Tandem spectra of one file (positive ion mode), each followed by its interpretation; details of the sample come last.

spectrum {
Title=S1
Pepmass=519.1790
"57.0513","29"
"70.0653","59" C4H8N+
"84.0452","28" C4H6NO+
"86.0587","27"
"89.0713","25" C3H9N2O+
"98.0595","26" C5H8NO+
"110.9723","31"
"120.0669","42"
"136.0756","29" C8H10NO+
"138.0658","28"
"141.0636","29" C4H10N2NaO2+
"143.0829","26"
"144.0670","31"
"214.1064","29" C10H16NO4+
"217.1185","38" C9H17N2O4+
"231.0446","36"
"241.0805","49" C8H14N2NaO5+
"242.0362","36"
"244.0791","55" C8H15NNaO6+
"248.0575","29" C15H8N2O2+•
"261.1448","29"
"316.1003","153" C11H19NNaO8+
"429.1516","36" C18H25N2O10+ (CH7NaO3 lost)
"447.1571","101" C16H28N2NaO11+ (C3H4O2 lost)
"480.1847","26"
"485.3132","30"
"503.1642","31"
"519.1793","999" C19H32N2NaO13+ precursor
}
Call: [M+Na]+ of C19H32N2O13; a weak lead is (NAG)(NAM)-None, CC(=O)NC1C(OC2C(CO)OC(O)C(NC(C)=O)C2OC(C)C(=O)O)OC(CO)C(O)C1O or something close to it. (p = 0.58). Elutes at 174 s.
Ranked candidates for C19H32N2O13 [M+Na]+: (NAG)(NAM)-None, CC(=O)NC1C(OC2C(CO)OC(O)C(NC(C)=O)C2OC(C)C(=O)O)OC(CO)C(O)C1O (32%) | beta-MurNAc-(1->4)-GlcpNAc, CC(=O)NC1C(O)OC(CO)C(OC2OC(CO)C(O)C(OC(C)C(=O)O)C2NC(C)=O)C1O (7%) | CC(=O)NC1C(OC(=O)C(C)OC2C(O)C(CO)OC(O)C2NC(C)=O)OC(CO)C(O)C1O (5%) | CC(=O)NC(C=O)C(OC(=O)C(C)OC1C(O)C(CO)OC(O)C1NC(C)=O)C(O)C(O)CO (4%) | something else (52%)

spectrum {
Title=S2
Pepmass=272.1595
"57.0563","39"
"60.0429","43"
"70.0644","999" C4H8N+
"71.0721","34"
"84.0422","31"
"86.0964","47" C5H12N+ (C7H10N2O4 lost)
"110.0723","30"
"112.1137","29"
"127.0876","694" C6H11N2O+ (C6H11NO3 lost)
"128.0727","41"
"129.0552","29"
"130.0506","28"
"131.0527","26"
"132.0921","30"
"155.0816","372" C7H11N2O2+ (C5H11NO2 lost)
"158.0609","26"
"164.9273","37"
"170.1278","32"
"173.0903","48"
"176.9592","26"
"181.0630","27"
"186.9213","36"
"195.0245","33"
"195.1147","37"
"198.9294","27"
"198.9428","27"
"215.1389","299" C10H19N2O3+ (C2H3NO lost)
"255.1314","30"
}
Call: Likely formula C12H21N3O4 ([M+H]+, ion C12H22N3O4+). A better scan would help confirm this. (p = 0.79). Elutes at 239 s.

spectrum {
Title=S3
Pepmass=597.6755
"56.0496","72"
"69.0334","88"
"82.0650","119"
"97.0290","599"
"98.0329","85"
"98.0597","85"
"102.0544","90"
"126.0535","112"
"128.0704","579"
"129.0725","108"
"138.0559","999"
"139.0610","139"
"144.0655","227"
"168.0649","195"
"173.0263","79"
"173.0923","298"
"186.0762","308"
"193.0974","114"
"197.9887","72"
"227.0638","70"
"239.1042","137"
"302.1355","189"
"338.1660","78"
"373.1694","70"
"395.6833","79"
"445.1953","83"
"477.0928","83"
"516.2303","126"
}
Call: Fragments with one fitting formula: 173.0923 C7H13N2O3+, 144.0655 C6H10NO3+, 138.0559 C7H8NO2+, 102.0544 C4H8NO2+, 97.0290 C5H5O2+, 82.0650 C5H8N+, 56.0496 C3H6N+. Elutes at 246 s.

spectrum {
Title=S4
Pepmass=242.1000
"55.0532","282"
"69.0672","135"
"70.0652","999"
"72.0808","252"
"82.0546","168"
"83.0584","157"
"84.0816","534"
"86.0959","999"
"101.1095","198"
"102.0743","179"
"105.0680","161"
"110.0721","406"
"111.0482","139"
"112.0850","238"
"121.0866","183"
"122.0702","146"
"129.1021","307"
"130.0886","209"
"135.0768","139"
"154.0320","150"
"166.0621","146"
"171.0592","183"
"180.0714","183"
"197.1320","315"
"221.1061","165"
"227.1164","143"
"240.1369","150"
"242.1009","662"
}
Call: The ion is C9H17NNaO5+. Another ion of the same compound would help confirm this. Elutes at 322 s.

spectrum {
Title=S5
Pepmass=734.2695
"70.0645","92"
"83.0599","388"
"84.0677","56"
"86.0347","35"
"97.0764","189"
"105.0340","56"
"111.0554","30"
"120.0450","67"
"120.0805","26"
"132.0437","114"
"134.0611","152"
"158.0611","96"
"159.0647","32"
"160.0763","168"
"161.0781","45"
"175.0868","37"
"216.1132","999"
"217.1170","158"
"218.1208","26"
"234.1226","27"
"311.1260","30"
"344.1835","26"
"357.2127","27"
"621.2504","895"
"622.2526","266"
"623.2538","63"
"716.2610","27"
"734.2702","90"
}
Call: Fragments with one fitting formula: 97.0764 C5H9N2+, 83.0599 C4H7N2+, 70.0645 C4H8N+. Elutes at 353 s.

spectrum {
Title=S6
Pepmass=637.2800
"56.0484","44"
"70.0645","999" C4H8N+
"71.0681","54"
"74.0591","157"
"84.0814","53" C5H10N+
"86.0962","81" C5H12N+
"91.0543","44" C7H7+
"98.0589","40"
"102.0566","41"
"120.0818","93" C8H10N+
"129.0665","55" C5H9N2O2+
"130.0506","73" C5H8NO3+
"147.0776","70"
"156.0781","39"
"157.0975","62" C7H13N2O2+
"158.0969","50" C11H12N+
"171.0771","98" C7H11N2O3+
"185.0925","119" C8H13N2O3+
"217.0817","150" C8H13N2O5+
"244.1286","107" C10H18N3O4+
"245.1311","44"
"253.1182","91" C12H17N2O4+
"288.1199","60" C11H18N3O6+
"341.1815","347"
"342.1850","90"
"350.1700","306"
"351.1740","81"
"376.1910","63"
}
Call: Likely formula C28H40N6O11 ([M+H]+, ion C28H41N6O11+). (p = 0.90). Elutes at 461 s.
Ranked candidates for C28H40N6O11 [M+H]+: CC(NC(=O)C(CC(=O)O)NC(=O)C(N)C(C)O)C(=O)N1CCCC1C(=O)NC(CO)C(=O)NC(Cc1ccccc1)C(=O)O (in silico) (15%) | something else (85%)

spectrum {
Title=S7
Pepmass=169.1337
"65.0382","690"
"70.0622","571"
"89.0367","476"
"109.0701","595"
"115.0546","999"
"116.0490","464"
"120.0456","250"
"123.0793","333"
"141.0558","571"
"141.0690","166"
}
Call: Fragments with one fitting formula: 65.0382 C5H5+. Elutes at 476 s.

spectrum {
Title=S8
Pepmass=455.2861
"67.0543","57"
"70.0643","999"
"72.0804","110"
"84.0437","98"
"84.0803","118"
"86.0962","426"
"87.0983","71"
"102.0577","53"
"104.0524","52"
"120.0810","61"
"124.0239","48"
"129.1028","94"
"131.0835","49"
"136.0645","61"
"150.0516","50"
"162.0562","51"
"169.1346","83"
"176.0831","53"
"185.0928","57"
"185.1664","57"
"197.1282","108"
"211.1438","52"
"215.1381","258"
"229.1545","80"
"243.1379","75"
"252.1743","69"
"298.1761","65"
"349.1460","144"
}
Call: Fragments with one fitting formula: 129.1028 C6H13N2O+, 120.0810 C8H10N+, 86.0962 C5H12N+, 84.0803 C5H10N+, 84.0437 C4H6NO+, 72.0804 C4H10N+, 70.0643 C4H8N+, 67.0543 C5H7+. Ranked ion formulas (unconfirmed): C22H39N4O6+ (76% of fragment height). Elutes at 496 s.

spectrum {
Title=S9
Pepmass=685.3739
"69.0696","45" C5H9+
"70.0645","564" C4H8N+
"71.0680","26"
"72.0801","140" C4H10N+
"84.0447","48" C4H6NO+
"86.0960","999" C5H12N+
"87.0992","30"
"101.0713","49" C4H9N2O+
"102.0548","102" C4H8NO2+
"103.0571","21"
"110.0711","93" C5H8N3+
"120.0810","58" C8H10N+
"169.1346","25"
"185.1662","62"
"197.1288","54" C10H17N2O2+
"215.1389","117" C10H19N2O3+
"230.1137","251" C9H16N3O4+
"231.0975","416" C9H15N2O5+
"232.1059","23"
"243.1342","388"
"244.1385","130"
"328.2215","23"
"356.2180","267" C17H30N3O5+
"357.2195","72"
"427.2936","72"
"455.2856","78"
"461.2384","30"
"567.2974","22"
}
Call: Likely formula C31H52N6O11 ([M+H]+, ion C31H53N6O11+). Likely class: Carboxylic acids and derivatives. (p = 0.83). Elutes at 505 s.

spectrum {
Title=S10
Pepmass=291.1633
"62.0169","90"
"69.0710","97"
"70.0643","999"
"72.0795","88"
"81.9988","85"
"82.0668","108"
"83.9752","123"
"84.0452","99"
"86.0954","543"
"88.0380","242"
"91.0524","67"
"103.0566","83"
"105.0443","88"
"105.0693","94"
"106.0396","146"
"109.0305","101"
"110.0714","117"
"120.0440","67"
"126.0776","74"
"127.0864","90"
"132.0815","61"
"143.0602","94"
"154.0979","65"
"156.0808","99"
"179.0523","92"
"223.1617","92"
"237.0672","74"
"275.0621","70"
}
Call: Fragments with one fitting formula: 156.0808 C11H10N+, 143.0602 C9H7N2+, 132.0815 C9H10N+, 106.0396 C5H4N3+, 105.0693 C8H9+, 105.0443 C6H5N2+, 84.0452 C4H6NO+, 70.0643 C4H8N+. Elutes at 541 s.

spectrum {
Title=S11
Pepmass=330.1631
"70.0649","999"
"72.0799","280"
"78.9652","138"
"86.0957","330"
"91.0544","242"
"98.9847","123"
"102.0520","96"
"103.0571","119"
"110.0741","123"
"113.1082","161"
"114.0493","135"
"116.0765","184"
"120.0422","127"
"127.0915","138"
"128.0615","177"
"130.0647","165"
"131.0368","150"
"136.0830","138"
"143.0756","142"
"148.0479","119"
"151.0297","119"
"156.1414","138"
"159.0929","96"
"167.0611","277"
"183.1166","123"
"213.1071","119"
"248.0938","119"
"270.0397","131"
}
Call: Ranked ion formulas (unconfirmed): C18H24N3OS+ (66% of fragment height). Top candidate: [M+H]+ of C18H23N3OS. Under C18H24N3OS+: assigned ions: 183.1166 C14H15+, 167.0611 C11H7N2+, 130.0647 C9H8N+, 113.1082 C6H13N2+, 103.0571 C5H11S+, 91.0544 C7H7+, 86.0957 C5H12N+, 72.0799 C4H10N+, 70.0649 C4H8N+. Elutes at 584 s.

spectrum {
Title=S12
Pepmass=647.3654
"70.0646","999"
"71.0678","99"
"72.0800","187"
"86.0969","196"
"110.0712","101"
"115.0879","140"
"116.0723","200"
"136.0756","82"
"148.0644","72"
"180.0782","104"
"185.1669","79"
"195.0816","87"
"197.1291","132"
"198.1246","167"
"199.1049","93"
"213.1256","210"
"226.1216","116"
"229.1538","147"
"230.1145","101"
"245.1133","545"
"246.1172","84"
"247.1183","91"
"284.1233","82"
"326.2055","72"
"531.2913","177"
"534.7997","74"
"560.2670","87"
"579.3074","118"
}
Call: Fragments with one fitting formula: 110.0712 C5H8N3+, 86.0969 C5H12N+, 72.0800 C4H10N+, 70.0646 C4H8N+. Elutes at 598 s.

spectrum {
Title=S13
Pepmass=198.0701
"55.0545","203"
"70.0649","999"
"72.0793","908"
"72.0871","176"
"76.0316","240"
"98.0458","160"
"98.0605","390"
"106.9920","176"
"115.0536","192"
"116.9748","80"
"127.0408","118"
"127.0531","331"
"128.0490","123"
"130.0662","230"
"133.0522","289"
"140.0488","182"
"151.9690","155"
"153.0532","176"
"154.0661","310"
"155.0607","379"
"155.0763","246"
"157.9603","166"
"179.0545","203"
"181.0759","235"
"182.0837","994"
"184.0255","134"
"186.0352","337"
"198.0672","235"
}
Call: Fragments with one fitting formula: 98.0605 C5H8NO+, 70.0649 C4H8N+, 55.0545 C4H7+. Elutes at 622 s.

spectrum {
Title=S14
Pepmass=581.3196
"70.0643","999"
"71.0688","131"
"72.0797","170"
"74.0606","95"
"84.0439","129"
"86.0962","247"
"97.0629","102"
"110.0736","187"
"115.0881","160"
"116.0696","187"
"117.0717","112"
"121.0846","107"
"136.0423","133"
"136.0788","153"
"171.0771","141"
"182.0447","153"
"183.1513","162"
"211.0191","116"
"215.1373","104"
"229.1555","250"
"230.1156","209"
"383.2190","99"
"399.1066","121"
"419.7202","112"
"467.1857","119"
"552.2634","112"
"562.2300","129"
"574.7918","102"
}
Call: Fragments with one fitting formula: 86.0962 C5H12N+, 84.0439 C4H6NO+, 74.0606 C3H8NO+, 70.0643 C4H8N+. Elutes at 623 s.

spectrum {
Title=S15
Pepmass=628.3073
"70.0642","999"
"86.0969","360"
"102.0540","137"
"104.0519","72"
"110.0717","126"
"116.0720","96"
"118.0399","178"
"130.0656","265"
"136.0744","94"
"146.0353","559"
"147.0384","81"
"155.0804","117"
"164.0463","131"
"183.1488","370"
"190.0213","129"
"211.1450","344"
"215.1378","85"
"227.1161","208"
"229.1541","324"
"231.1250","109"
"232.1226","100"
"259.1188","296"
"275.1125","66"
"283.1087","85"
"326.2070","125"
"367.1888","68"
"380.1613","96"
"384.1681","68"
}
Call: Fragments with one fitting formula: 130.0656 C9H8N+, 118.0399 C6H4N3+, 86.0969 C5H12N+. Elutes at 623 s.

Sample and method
Sample origin: Pseudomonas aeruginosa
Instrument: timsTOF Pro
This injection: medium: LB medium; method: reversed-phase C18 LC-MS, ESI positive, timsTOF Pro; strain: isolate ZG316717; time: grown to OD600 about 2; material: bacterial cell pellet; extract: methanol
Title: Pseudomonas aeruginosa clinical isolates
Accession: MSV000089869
